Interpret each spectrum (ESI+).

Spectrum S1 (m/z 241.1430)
95.0496   29 = C6H7O+
95.0859   16 = C7H11+
97.0652   21 = C6H9O+
99.0445   100 = C5H7O2+
107.0858   22 = C8H11+
109.0651   26 = C7H9O+
111.0808   18 = C7H11O+
114.0916   27
121.1013   15 = C9H13+
123.0806   31
125.0962   16 = C8H13O+
127.0124   68
127.0755   16 = C7H11O2+
128.0157   19
135.0805   19 = C9H11O+
137.0961   18 = C9H13O+
149.0961   29 = C10H13O+ loss of C3H8O3
163.1116   16 = C11H15O+ loss of C2H6O3
165.0910   18 = C10H13O2+ loss of C3H8O2
181.0596   38
182.0627   20
205.1224   20 = C13H17O2+ loss of 2 H2O
207.1379   34
209.0539   33
210.0574   20
222.0855   36
223.0934   29
223.1325   37 = C13H19O3+ loss of H2O
-> Ion formula C13H21O4+; adduct and structure open. A better scan would help confirm this. Estimated probability 0.97. RT 2.1 min.
Structure candidates for C13H20O4 [M+H]+, most likely first: tridecane-2,5,8,11-tetrone, CCC(=O)CCC(=O)CCC(=O)CCC(C)=O, p=9%; tridecane-2,5,8,12-tetrone, CC(=O)CCCC(=O)CCC(=O)CCC(C)=O, p=5%; tridecane-2,5,9,12-tetrone, CC(=O)CCC(=O)CCCC(=O)CCC(C)=O, p=5%; none of these, p=81%

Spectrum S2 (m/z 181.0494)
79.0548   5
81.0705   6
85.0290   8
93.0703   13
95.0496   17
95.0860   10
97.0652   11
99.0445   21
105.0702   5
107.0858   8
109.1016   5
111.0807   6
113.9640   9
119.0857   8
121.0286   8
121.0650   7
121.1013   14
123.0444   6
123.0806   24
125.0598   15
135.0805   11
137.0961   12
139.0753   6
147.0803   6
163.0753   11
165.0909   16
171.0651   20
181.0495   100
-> Ion formula C9H9O4+; adduct and structure open. RT 2.1 min.

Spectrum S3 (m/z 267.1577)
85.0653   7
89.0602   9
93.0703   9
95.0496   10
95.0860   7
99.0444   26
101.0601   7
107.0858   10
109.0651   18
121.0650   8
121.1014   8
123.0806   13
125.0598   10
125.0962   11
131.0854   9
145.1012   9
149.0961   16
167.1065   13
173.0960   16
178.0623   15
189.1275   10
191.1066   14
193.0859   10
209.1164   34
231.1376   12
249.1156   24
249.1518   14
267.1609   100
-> Precursor loses 2 H2O to 231.1376. By mass alone: 149.0961 C10H13O+, 145.1012 C11H13+, 131.0854 C10H11+, 125.0962 C8H13O+, 125.0598 C7H9O2+, 121.1014 C9H13+, 121.0650 C8H9O+, 109.0651 C7H9O+, 107.0858 C8H11+, 101.0601 C5H9O2+, 99.0444 C5H7O2+, 95.0860 C7H11+, 95.0496 C6H7O+, 93.0703 C7H9+, 89.0602 C4H9O2+, 85.0653 C5H9O+. RT 2.1 min.

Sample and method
Listed for the study as a whole: Homo sapiens, environmental samples
Instrument: Orbitrap (Q-Exactive)
Study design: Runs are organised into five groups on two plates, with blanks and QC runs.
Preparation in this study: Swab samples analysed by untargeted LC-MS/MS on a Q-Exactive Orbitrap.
Material: swab
Accession: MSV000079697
